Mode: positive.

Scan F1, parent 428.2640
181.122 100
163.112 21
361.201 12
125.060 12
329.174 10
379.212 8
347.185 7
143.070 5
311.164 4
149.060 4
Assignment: Likely formula C22H34O7 ([M+NH4]+, ion C22H38NO7+). Confidence 0.88. It comes off at 8.7 min.
Peak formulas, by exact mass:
379.212 = C21H31O6+ (loss of CH7NO)
361.201 = C21H29O5+ (loss of CH9NO2)
347.185 = C20H27O5+ (loss of C2H11NO2)
181.122 = C11H17O2+
163.112 = C11H15O+
149.060 = C9H9O2+
143.070 = C7H11O3+
125.060 = C7H9O2+

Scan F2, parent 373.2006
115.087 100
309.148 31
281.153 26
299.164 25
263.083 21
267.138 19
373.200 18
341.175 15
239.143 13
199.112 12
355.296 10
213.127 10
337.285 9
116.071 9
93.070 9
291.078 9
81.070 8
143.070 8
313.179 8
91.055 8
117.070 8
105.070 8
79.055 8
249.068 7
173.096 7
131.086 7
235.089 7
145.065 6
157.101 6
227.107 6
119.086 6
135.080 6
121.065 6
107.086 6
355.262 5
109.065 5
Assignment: The ion is C22H29O5+. Confidence 0.99. It comes off at 8.7 min.
Peak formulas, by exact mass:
373.200 = C22H29O5+ (precursor)
341.175 = C21H25O4+ (loss of CH4O)
309.148 = C20H21O3+ (loss of C2H8O2)
299.164 = C19H23O3+ (loss of C3H6O2)
281.153 = C19H21O2+ (loss of C3H8O3)
267.138 = C18H19O2+ (loss of C4H10O3)
239.143 = C17H19O+ (loss of C5H10O4)
227.107 = C15H15O2+ (loss of C7H14O3)
213.127 = C15H17O+ (loss of C7H12O4)
199.112 = C14H15O+ (loss of C8H14O4)
173.096 = C12H13O+
157.101 = C12H13+
145.065 = C10H9O+
143.070 = C7H11O3+
135.080 = C9H11O+
131.086 = C10H11+
121.065 = C8H9O+
119.086 = C9H11+
117.070 = C9H9+
109.065 = C7H9O+
107.086 = C8H11+
105.070 = C8H9+
93.070 = C7H9+
91.055 = C7H7+
81.070 = C6H9+
79.055 = C6H7+

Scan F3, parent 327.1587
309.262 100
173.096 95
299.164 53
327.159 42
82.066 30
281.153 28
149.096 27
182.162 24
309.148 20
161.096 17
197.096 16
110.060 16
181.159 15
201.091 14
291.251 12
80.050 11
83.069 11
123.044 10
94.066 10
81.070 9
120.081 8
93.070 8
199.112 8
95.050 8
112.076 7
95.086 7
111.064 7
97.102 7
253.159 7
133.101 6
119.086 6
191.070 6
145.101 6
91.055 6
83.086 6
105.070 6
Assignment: The ion is C20H23O4+. Confidence 1.00. It comes off at 8.8 min.
Peak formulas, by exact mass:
327.159 = C20H23O4+ (precursor)
309.148 = C20H21O3+ (loss of H2O)
299.164 = C19H23O3+ (loss of CO)
281.153 = C19H21O2+ (loss of CH2O2)
253.159 = C18H21O+ (loss of C2H2O3)
201.091 = C13H13O2+ (loss of C7H10O2)
199.112 = C14H15O+ (loss of C6H8O3)
197.096 = C14H13O+ (loss of C6H10O3)
191.070 = C11H11O3+ (loss of C9H12O)
173.096 = C12H13O+ (loss of C8H10O3)
161.096 = C11H13O+ (loss of C9H10O3)
149.096 = C10H13O+ (loss of C10H10O3)
145.101 = C11H13+ (loss of C9H10O4)
133.101 = C10H13+ (loss of C10H10O4)
123.044 = C7H7O2+
119.086 = C9H11+
105.070 = C8H9+
97.102 = C7H13+
95.086 = C7H11+
95.050 = C6H7O+
93.070 = C7H9+
91.055 = C7H7+
83.086 = C6H11+
81.070 = C6H9+

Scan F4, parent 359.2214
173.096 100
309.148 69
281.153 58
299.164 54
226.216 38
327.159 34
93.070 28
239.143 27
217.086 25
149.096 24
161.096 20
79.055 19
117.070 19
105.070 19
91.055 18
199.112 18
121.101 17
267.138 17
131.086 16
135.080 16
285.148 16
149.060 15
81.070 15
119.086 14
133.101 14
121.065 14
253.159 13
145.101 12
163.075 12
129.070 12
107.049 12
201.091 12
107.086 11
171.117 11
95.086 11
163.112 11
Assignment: Likely formula C22H30O4 ([M+H]+, ion C22H31O4+). Confidence 0.76. It comes off at 8.8 min.
Peak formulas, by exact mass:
299.164 = C19H23O3+ (loss of C3H8O)
285.148 = C18H21O3+ (loss of C4H10O)
281.153 = C19H21O2+ (loss of C3H10O2)
253.159 = C18H21O+ (loss of C4H10O3)
239.143 = C17H19O+ (loss of C5H12O3)
217.086 = C13H13O3+ (loss of C9H18O)
201.091 = C13H13O2+ (loss of C9H18O2)
199.112 = C14H15O+ (loss of C8H16O3)
173.096 = C12H13O+ (loss of C10H18O3)
171.117 = C13H15+ (loss of C9H16O4)
163.112 = C11H15O+ (loss of C11H16O3)
163.075 = C10H11O2+ (loss of C12H20O2)
161.096 = C11H13O+ (loss of C11H18O3)
149.096 = C10H13O+
149.060 = C9H9O2+
145.101 = C11H13+
135.080 = C9H11O+
133.101 = C10H13+
131.086 = C10H11+
129.070 = C10H9+
121.101 = C9H13+
121.065 = C8H9O+
119.086 = C9H11+
117.070 = C9H9+
107.086 = C8H11+
107.049 = C7H7O+
105.070 = C8H9+
95.086 = C7H11+
93.070 = C7H9+
91.055 = C7H7+
81.070 = C6H9+
79.055 = C6H7+

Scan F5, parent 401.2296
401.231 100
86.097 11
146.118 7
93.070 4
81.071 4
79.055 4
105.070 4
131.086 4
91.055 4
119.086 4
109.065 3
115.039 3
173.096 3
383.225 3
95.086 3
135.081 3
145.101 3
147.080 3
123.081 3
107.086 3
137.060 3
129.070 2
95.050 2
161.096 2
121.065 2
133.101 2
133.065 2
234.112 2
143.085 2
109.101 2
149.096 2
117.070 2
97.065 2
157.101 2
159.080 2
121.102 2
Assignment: Small ions: 173.096 C12H13O+, 161.096 C11H13O+, 159.080 C11H11O+, 149.096 C10H13O+, 147.080 C10H11O+, 146.118 C7H16NO2+, 145.101 C11H13+, 143.085 C11H11+, 135.081 C9H11O+, 133.101 C10H13+, 131.086 C10H11+, 129.070 C10H9+, 123.081 C8H11O+, 121.102 C9H13+, 121.065 C8H9O+, 119.086 C9H11+, 117.070 C9H9+, 115.039 C5H7O3+, 109.101 C8H13+, 109.065 C7H9O+, 107.086 C8H11+, 105.070 C8H9+, 97.065 C6H9O+, 95.086 C7H11+, 95.050 C6H7O+, 93.070 C7H9+, 91.055 C7H7+, 86.097 C5H12N+, 81.071 C6H9+. It comes off at 9.0 min.

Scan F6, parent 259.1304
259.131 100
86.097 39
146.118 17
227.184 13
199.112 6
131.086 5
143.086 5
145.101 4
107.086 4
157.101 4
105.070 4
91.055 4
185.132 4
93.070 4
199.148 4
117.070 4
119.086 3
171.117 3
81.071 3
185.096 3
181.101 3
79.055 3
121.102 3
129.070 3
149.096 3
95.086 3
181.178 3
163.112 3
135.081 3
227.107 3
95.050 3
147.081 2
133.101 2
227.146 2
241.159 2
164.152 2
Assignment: Small ions: 163.112 C11H15O+, 149.096 C10H13O+, 146.118 C7H16NO2+, 145.101 C11H13+, 135.081 C9H11O+, 133.101 C10H13+, 131.086 C10H11+, 121.102 C9H13+, 119.086 C9H11+, 117.070 C9H9+, 107.086 C8H11+, 105.070 C8H9+, 95.086 C7H11+, 95.050 C6H7O+, 93.070 C7H9+, 91.055 C7H7+, 86.097 C5H12N+, 81.071 C6H9+. It comes off at 9.1 min.

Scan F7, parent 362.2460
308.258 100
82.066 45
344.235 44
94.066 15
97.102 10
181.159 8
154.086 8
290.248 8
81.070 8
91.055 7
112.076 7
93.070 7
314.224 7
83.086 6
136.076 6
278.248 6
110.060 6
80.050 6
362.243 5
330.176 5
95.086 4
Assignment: Small ions: 154.086 C8H12NO2+, 136.076 C8H10NO+, 112.076 C6H10NO+, 110.060 C6H8NO+, 97.102 C7H13+, 94.066 C6H8N+, 93.070 C7H9+, 91.055 C7H7+, 83.086 C6H11+, 82.066 C5H8N+, 81.070 C6H9+. It comes off at 9.2 min.

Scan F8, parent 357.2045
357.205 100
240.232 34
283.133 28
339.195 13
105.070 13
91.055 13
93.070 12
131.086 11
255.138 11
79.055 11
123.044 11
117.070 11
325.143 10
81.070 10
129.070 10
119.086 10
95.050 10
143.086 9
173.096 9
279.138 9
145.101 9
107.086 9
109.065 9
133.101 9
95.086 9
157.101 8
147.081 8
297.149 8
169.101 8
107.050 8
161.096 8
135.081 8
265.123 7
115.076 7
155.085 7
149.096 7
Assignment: Mass differences fit H2O to 339.195. Small ions: 173.096 C12H13O+, 169.101 C13H13+, 161.096 C11H13O+, 157.101 C12H13+, 155.085 C12H11+, 149.096 C10H13O+, 145.101 C11H13+, 143.086 C11H11+, 135.081 C9H11O+, 133.101 C10H13+, 131.086 C10H11+, 129.070 C10H9+, 123.044 C7H7O2+, 119.086 C9H11+, 117.070 C9H9+, 115.076 C6H11O2+, 109.065 C7H9O+, 107.086 C8H11+, 107.050 C7H7O+, 105.070 C8H9+, 95.086 C7H11+, 95.050 C6H7O+, 93.070 C7H9+, 91.055 C7H7+, 81.070 C6H9+, 79.055 C6H7+. It comes off at 9.2 min.

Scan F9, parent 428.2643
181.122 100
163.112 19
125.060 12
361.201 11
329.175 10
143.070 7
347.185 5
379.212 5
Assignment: Likely formula C22H34O7 ([M+NH4]+, ion C22H38NO7+). Confidence 0.88. It comes off at 9.3 min.
Peak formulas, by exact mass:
379.212 = C21H31O6+ (loss of CH7NO)
361.201 = C21H29O5+ (loss of CH9NO2)
329.175 = C20H25O4+ (loss of C2H13NO3)
181.122 = C11H17O2+
163.112 = C11H15O+
143.070 = C7H11O3+
125.060 = C7H9O2+

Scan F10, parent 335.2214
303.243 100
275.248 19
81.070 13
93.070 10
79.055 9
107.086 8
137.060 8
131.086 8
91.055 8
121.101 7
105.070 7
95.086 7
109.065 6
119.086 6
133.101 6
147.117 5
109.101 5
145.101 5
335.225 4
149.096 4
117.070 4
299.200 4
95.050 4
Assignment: The ion is C20H31O4+. It comes off at 9.5 min.

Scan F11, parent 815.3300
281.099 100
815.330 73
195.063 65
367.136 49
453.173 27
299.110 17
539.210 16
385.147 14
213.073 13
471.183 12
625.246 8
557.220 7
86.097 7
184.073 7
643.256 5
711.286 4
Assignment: [M+Na]+ of C36H56O19, probably CC(O)CC(=O)OC(C)CC(=O)OC(C)CC(=O)OC(C)CC(=O)OC(C)CC(=O)OC(C)CC(=O)OC(C)CC(=O)OC(C)CC(=O)OC(C)CC(=O)O. Confidence 0.77. It comes off at 9.6 min.
Structure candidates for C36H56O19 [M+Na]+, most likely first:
CC(O)CC(=O)OC(C)CC(=O)OC(C)CC(=O)OC(C)CC(=O)OC(C)CC(=O)OC(C)CC(=O)OC(C)CC(=O)OC(C)CC(=O)OC(C)CC(=O)O (77%)
none of these (23%)
Peak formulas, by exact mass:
815.330 = C36H56NaO19+ (precursor)
625.246 = C28H42NaO14+ (loss of C8H14O5)
557.220 = C24H38NaO13+
539.210 = C24H36NaO12+
471.183 = C20H32NaO11+
453.173 = C20H30NaO10+
385.147 = C16H26NaO9+
367.136 = C16H24NaO8+
299.110 = C12H20NaO7+
281.099 = C12H18NaO6+
213.073 = C8H14NaO5+
195.063 = C8H12NaO4+

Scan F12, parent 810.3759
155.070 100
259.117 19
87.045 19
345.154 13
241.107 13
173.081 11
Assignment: [M+NH4]+ of C36H56O19, probably CC(O)CC(=O)OC(C)CC(=O)OC(C)CC(=O)OC(C)CC(=O)OC(C)CC(=O)OC(C)CC(=O)OC(C)CC(=O)OC(C)CC(=O)OC(C)CC(=O)O. Confidence 0.75. It comes off at 9.6 min.
Structure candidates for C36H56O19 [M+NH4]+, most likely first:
CC(O)CC(=O)OC(C)CC(=O)OC(C)CC(=O)OC(C)CC(=O)OC(C)CC(=O)OC(C)CC(=O)OC(C)CC(=O)OC(C)CC(=O)OC(C)CC(=O)O (75%)
none of these (25%)
Peak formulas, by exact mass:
259.117 = C12H19O6+
241.107 = C12H17O5+
173.081 = C8H13O4+
155.070 = C8H11O3+
87.045 = C4H7O2+

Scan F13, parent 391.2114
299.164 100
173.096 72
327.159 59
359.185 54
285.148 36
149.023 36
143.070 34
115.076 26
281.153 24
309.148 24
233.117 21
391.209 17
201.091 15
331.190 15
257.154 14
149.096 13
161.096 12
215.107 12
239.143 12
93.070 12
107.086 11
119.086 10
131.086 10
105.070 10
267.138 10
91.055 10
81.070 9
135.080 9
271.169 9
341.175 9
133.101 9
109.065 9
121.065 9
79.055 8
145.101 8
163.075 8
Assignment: Likely formula C22H30O6 ([M+H]+, ion C22H31O6+). Confidence 0.79. It comes off at 9.6 min.
Peak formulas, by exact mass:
391.209 = C22H31O6+ (precursor)
359.185 = C21H27O5+ (loss of CH4O)
341.175 = C21H25O4+ (loss of CH6O2)
327.159 = C20H23O4+ (loss of C2H8O2)
309.148 = C20H21O3+ (loss of C2H10O3)
299.164 = C19H23O3+ (loss of C3H8O3)
285.148 = C18H21O3+ (loss of C4H10O3)
281.153 = C19H21O2+ (loss of C3H10O4)
271.169 = C18H23O2+ (loss of C4H8O4)
257.154 = C17H21O2+ (loss of C5H10O4)
239.143 = C17H19O+ (loss of C5H12O5)
233.117 = C14H17O3+ (loss of C8H14O3)
215.107 = C14H15O2+ (loss of C8H16O4)
201.091 = C13H13O2+ (loss of C9H18O4)
173.096 = C12H13O+
163.075 = C10H11O2+
161.096 = C11H13O+
149.096 = C10H13O+
149.023 = C8H5O3+
145.101 = C11H13+
143.070 = C7H11O3+
135.080 = C9H11O+
133.101 = C10H13+
131.086 = C10H11+
121.065 = C8H9O+
119.086 = C9H11+
115.076 = C6H11O2+
109.065 = C7H9O+
107.086 = C8H11+
105.070 = C8H9+
93.070 = C7H9+
91.055 = C7H7+
81.070 = C6H9+
79.055 = C6H7+

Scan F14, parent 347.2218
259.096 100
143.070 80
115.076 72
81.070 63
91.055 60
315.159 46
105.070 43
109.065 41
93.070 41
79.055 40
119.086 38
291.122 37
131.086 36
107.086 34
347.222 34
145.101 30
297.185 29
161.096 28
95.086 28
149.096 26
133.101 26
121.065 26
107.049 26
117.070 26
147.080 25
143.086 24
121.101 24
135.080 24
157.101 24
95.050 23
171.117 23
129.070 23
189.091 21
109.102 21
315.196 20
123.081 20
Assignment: The ion is C21H31O4+. Confidence 1.00. It comes off at 9.7 min.
Peak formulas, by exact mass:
347.222 = C21H31O4+ (precursor)
315.196 = C20H27O3+ (loss of CH4O)
297.185 = C20H25O2+ (loss of CH6O2)
189.091 = C12H13O2+ (loss of C9H18O2)
171.117 = C13H15+ (loss of C8H16O4)
161.096 = C11H13O+ (loss of C10H18O3)
157.101 = C12H13+ (loss of C9H18O4)
149.096 = C10H13O+ (loss of C11H18O3)
147.080 = C10H11O+
145.101 = C11H13+
143.086 = C11H11+
143.070 = C7H11O3+
135.080 = C9H11O+
133.101 = C10H13+
131.086 = C10H11+
129.070 = C10H9+
123.081 = C8H11O+
121.101 = C9H13+
121.065 = C8H9O+
119.086 = C9H11+
117.070 = C9H9+
115.076 = C6H11O2+
109.102 = C8H13+
109.065 = C7H9O+
107.086 = C8H11+
107.049 = C7H7O+
105.070 = C8H9+
95.086 = C7H11+
95.050 = C6H7O+
93.070 = C7H9+
91.055 = C7H7+
81.070 = C6H9+
79.055 = C6H7+

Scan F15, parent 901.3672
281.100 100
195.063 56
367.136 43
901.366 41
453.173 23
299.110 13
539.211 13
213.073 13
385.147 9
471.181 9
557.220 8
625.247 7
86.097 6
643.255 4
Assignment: [M+Na]+ of C40H62O21, probably CC(O)CC(=O)OC(C)CC(=O)OC(C)CC(=O)OC(C)CC(=O)OC(C)CC(=O)OC(C)CC(=O)OC(C)CC(=O)OC(C)CC(=O)OC(C)CC(=O)OC(C)CC(=O)O. Confidence 0.75. It comes off at 9.8 min.
Structure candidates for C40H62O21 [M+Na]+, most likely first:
CC(O)CC(=O)OC(C)CC(=O)OC(C)CC(=O)OC(C)CC(=O)OC(C)CC(=O)OC(C)CC(=O)OC(C)CC(=O)OC(C)CC(=O)OC(C)CC(=O)OC(C)CC(=O)O (75%)
none of these (25%)
Peak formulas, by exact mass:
901.366 = C40H62NaO21+ (precursor)
625.247 = C28H42NaO14+
557.220 = C24H38NaO13+
539.211 = C24H36NaO12+
471.181 = C29H27O6+
453.173 = C20H30NaO10+
385.147 = C16H26NaO9+
367.136 = C16H24NaO8+
299.110 = C12H20NaO7+
281.100 = C12H18NaO6+
213.073 = C8H14NaO5+
195.063 = C8H12NaO4+

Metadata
Study organism: Lingulodinium
Acquired on: Q Exactive
Setting: coastal pier, red tide bloom
Material: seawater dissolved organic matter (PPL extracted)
Method: positive mode
Study: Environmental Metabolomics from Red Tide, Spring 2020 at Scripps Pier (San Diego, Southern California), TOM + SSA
